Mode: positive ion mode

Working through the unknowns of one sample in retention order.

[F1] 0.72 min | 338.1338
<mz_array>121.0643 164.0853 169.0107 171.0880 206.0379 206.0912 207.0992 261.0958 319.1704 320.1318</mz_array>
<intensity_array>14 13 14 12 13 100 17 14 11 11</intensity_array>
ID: Small ions: 121.0643 C8H9O+. Formula candidates: C16H21FN3O2S+ (score 0.79, explains 57%). The first would be C16H20FN3O2S as [M+H]+.

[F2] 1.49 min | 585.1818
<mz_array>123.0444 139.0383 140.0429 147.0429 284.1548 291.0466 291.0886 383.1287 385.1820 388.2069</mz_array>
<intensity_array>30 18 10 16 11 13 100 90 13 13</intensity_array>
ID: Small ions: 139.0383 C7H7O3+.

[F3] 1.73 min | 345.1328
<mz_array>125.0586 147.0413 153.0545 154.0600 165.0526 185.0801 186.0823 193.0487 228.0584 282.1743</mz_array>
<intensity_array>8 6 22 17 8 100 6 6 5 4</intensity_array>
<label>"C7H9O2+" "" "C8H9O3+ loss of C11H12O3" "" "" "C9H13O4+ loss of C10H8O2" "" "C10H9O4+ loss of C9H12O2" "" ""</label>
ID: Ion formula probably C19H21O6+. This ion alone may not settle the call. Confidence 0.63.

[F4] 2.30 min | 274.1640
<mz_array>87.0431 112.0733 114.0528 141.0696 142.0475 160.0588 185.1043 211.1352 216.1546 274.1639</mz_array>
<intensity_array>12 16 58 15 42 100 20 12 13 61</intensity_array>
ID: Small ions: 141.0696 C11H9+, 87.0431 C4H7O2+.

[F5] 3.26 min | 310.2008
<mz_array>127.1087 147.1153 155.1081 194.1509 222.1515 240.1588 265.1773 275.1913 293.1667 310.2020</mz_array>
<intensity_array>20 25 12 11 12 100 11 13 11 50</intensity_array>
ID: Precursor loses CH3NO to 265.1773. Formula candidates: C17H28NO4+ (score 0.54, explains 26%). The first would be C17H27NO4 as [M+H]+. If C17H28NO4+: fragment formulas: 240.1588 C13H22NO3+, 147.1153 C11H15+.

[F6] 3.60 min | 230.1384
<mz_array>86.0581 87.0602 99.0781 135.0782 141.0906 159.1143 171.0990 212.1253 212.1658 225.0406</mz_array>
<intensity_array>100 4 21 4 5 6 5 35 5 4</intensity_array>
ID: Composition C11H20NO4+; not identified further.

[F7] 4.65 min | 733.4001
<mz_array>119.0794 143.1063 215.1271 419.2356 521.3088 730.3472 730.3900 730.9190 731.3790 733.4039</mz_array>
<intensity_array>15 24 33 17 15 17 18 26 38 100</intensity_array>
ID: Small ions: 143.1063 C8H15O2+.

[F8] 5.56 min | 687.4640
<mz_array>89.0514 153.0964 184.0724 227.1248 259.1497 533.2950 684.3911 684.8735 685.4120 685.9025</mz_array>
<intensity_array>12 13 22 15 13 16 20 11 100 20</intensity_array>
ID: No confident match or formula.
